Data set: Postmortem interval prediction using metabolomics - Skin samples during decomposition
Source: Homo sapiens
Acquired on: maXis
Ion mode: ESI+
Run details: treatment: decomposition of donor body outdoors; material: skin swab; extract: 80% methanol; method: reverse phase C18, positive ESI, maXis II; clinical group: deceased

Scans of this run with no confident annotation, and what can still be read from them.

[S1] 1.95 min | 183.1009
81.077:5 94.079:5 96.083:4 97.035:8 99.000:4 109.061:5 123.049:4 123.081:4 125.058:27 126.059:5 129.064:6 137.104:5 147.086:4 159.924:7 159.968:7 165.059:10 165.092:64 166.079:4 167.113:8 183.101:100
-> Tentative composition C10H15O3+.
Chance of each structure for C10H14O3 [M+H]+: CC1CC(=O)C2=C(C1)OCC2(C)O, p=0.09; Xylariolide E, CCC(O)Cc1ccc(=O)oc1C, p=0.05; 1-(3-methyl-2-oxocyclopentyl)butane-1,3-dione, CC(=O)CC(=O)C1CCC(C)C1=O, p=0.03; something else, p=0.83
Annotated peaks: 183.101 precursor; 165.092 C10H13O2+ (loss of H2O); 125.058 C7H9O2+ (loss of C3H6O); 123.081 C8H11O+ (loss of C2H4O2)

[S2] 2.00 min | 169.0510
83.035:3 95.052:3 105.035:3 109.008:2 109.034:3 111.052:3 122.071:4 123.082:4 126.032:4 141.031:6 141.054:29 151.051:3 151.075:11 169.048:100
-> The ion is C8H9O4+. This scan alone may not settle the call.

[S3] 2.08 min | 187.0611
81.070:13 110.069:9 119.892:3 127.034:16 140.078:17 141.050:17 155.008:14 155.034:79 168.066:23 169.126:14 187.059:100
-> Tentative composition C8H11O5+. This scan alone may not settle the call.

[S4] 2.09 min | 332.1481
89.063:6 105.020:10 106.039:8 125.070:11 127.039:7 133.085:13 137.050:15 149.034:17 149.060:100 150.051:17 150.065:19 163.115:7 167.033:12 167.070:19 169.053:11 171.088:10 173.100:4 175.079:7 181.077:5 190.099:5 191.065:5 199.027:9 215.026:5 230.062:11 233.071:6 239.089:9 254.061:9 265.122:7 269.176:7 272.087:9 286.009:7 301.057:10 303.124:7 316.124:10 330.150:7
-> Tentative composition C18H22NO5+.
Annotated peaks: 303.124 C17H19O5+ (loss of CH3N); 239.089 C12H15O5+ (loss of C6H7N); 167.070 C9H11O3+; 167.033 C8H7O4+; 149.060 C9H9O2+; 127.039 C6H7O3+; 105.020 C3H5O4+

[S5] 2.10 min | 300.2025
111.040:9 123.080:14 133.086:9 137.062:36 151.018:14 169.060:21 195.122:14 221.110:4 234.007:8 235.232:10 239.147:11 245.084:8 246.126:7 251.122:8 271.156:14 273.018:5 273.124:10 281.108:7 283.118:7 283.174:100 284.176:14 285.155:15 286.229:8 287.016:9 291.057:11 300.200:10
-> The ion is C12H30NO7+. This scan alone may not settle the call.
Annotated peaks: 300.200 precursor; 283.174 C12H27O7+ (loss of NH3); 239.147 C10H23O6+ (loss of C2H7NO); 195.122 C8H19O5+; 137.062 C8H9O2+; 133.086 C6H13O3+; 123.080 C8H11O+

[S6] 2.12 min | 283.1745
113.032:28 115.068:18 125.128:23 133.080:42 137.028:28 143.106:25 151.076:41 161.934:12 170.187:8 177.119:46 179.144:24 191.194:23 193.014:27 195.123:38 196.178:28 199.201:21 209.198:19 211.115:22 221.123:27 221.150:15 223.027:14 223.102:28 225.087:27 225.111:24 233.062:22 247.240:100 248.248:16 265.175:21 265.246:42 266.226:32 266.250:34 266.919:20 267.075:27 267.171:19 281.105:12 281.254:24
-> The ion is C12H27O7+. This scan alone may not settle the call.

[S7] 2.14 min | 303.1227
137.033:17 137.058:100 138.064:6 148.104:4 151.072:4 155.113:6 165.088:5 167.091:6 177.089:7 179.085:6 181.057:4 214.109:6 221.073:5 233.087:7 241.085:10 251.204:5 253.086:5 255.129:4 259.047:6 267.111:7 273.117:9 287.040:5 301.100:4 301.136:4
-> The ion is C17H19O5+. This scan alone may not settle the call. Some main peaks are unassigned, so the spectrum may be mixed.

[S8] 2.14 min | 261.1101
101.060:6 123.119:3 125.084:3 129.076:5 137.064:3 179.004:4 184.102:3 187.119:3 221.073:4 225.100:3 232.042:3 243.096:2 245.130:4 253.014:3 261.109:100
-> Tentative composition C13H18NaO4+. Another ion of the same compound would help confirm this.

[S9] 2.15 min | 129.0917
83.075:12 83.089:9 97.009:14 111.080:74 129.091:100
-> C7H13O2+; most likely C7H12O2 as [M+H]+. No structure assigned.
Chance of each structure for C7H12O2 [M+H]+: 1-cyclobutyl-1-hydroxypropan-2-one, CC(=O)C(O)C1CCC1, p=0.18; 4-butan-2-yloxetan-2-one, CCC(C)C1CC(=O)O1, p=0.08; 5-propyloxolan-2-one, CCCC1CCC(=O)O1, p=0.07; CC1CCC(=O)OC1C, p=0.06; something else, p=0.61
Annotated peaks: 129.091 precursor; 111.080 C7H11O+ (loss of H2O)

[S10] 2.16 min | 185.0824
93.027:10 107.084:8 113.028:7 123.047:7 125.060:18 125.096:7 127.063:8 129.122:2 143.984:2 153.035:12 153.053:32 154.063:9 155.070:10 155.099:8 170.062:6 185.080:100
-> Likely 3,4,5-Trimethoxyphenol, COc1cc(O)cc(OC)c1OC or a close isomer (C9H12O4, [M+H]+). Class: Phenols. This scan alone may not settle the call.
Chance of each structure for C9H12O4 [M+H]+: 3,4,5-Trimethoxyphenol, COc1cc(O)cc(OC)c1OC, p=0.48; 2,3,5-trimethoxyphenol, COc1cc(O)c(OC)c(OC)c1, p=0.05; 2,4,5-trimethoxyphenol, COc1cc(OC)c(OC)cc1O, p=0.05; 2,4,6-Trimethoxyphenol, COc1cc(OC)c(O)c(OC)c1, p=0.04; something else, p=0.38
Annotated peaks: 185.080 precursor; 155.070 C8H11O3+ (loss of CH2O); 153.053 C8H9O3+ (loss of CH4O); 125.060 C7H9O2+ (loss of C2H4O2); 107.084 C8H11+ (loss of CH2O4)

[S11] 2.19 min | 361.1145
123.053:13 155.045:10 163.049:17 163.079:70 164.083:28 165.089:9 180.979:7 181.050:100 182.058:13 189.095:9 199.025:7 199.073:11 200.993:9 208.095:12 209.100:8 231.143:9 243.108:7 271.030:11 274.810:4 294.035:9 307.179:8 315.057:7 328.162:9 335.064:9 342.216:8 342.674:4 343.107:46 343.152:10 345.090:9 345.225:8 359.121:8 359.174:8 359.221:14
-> Neutral losses: H2O to 343.107, C6H12O6 to 181.050. No confident formula. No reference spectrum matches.

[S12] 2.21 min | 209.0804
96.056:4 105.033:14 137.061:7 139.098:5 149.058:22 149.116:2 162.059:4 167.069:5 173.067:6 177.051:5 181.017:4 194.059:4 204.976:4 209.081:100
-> Tentative composition C11H13O4+.

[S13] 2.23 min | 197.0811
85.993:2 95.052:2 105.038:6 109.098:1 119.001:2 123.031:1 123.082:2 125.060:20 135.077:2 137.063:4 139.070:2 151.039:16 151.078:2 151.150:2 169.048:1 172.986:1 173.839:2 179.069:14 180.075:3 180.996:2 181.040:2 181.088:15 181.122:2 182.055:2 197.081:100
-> C10H13O4+; most likely C10H12O4 as [M+H]+. No structure assigned. This scan alone may not settle the call.
Chance of each structure for C10H12O4 [M+H]+: beta-Hydroxypropiovanillone, COc1cc(C(=O)CCO)ccc1O, p=0.28; Ethyl vanillate, CCOC(=O)c1ccc(O)c(OC)c1, p=0.04; 2,4'-dihydroxy-3'-methoxypropiophenone, COc1cc(C(=O)C(C)O)ccc1O, p=0.03; something else, p=0.65
Annotated peaks: 197.081 precursor; 179.069 C10H11O3+ (loss of H2O); 151.039 C8H7O3+ (loss of C2H6O); 125.060 C7H9O2+ (loss of C3H4O2); 123.082 C8H11O+ (loss of C2H2O3)

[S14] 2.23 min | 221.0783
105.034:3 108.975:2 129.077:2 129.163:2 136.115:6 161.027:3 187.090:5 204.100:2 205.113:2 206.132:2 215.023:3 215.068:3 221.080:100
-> The ion is C10H14NaO4+. Another ion of the same compound would help confirm this.

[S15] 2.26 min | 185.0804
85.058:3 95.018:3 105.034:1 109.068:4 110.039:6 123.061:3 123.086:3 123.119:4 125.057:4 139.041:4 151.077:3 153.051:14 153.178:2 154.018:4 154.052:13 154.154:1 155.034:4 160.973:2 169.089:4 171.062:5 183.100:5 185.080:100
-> The ion is C9H13O4+. This scan alone may not settle the call.

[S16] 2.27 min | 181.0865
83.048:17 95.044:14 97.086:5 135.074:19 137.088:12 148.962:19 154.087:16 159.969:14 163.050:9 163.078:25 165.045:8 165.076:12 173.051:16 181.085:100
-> The ion is C10H13O3+. This scan alone may not settle the call.
